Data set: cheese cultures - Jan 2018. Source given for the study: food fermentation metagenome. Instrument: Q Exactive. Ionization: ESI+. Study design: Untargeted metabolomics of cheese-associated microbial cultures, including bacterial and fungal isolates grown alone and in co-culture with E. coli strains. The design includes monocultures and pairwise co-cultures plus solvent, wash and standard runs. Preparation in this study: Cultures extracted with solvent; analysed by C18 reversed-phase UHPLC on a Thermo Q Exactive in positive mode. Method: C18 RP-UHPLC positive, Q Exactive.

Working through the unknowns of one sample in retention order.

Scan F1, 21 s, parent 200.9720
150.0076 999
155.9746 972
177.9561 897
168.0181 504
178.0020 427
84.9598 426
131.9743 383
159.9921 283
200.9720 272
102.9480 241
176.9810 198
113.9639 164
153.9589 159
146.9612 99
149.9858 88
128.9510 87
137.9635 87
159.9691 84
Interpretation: Likely inorganic or metal-containing ion.

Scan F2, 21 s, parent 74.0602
56.0500 999 C3H6N+ (loss of H2O)
74.0602 907 precursor
57.0339 408 C3H5O+ (loss of NH3)
56.9652 123
Interpretation: Ion C3H8NO+, likely [M+H]+ of C3H7NO; structure open.
Chance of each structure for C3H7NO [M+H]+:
- Aminoacetone, CC(=O)CN (21%)
- Propanamide, CCC(N)=O (4%)
- 3-Aminopropanal, NCCC=O (3%)
- other (72%)

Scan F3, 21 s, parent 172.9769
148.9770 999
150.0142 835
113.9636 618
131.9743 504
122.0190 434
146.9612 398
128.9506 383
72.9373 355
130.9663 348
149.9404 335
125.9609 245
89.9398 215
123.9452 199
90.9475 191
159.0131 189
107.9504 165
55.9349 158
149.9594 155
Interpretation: Likely inorganic or metal-containing ion.

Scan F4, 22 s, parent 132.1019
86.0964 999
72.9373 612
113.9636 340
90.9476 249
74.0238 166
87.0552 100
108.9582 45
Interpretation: Ion C6H14NO2+, likely [M+H]+ of C6H13NO2; structure open.

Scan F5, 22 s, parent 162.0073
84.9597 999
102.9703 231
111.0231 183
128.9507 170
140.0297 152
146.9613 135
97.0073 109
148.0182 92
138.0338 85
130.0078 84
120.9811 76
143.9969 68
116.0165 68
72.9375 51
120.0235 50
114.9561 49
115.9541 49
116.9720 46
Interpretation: Likely inorganic or metal-containing ion.

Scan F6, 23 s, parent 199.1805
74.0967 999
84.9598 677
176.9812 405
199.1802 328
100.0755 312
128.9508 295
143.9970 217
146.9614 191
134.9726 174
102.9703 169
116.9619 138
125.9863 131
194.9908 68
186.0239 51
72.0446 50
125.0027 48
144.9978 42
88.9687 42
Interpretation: Ion formula C11H23N2O+; adduct and structure open. A better scan would help confirm this. Some main peaks are unassigned, so the spectrum may be mixed.

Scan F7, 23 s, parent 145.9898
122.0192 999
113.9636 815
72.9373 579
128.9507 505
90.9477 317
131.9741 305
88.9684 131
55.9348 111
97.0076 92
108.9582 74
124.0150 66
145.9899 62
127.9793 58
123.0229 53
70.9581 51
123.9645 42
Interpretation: Likely inorganic or metal-containing ion.

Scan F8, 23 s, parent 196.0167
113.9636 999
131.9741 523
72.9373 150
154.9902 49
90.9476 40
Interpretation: Likely inorganic or metal-containing ion.
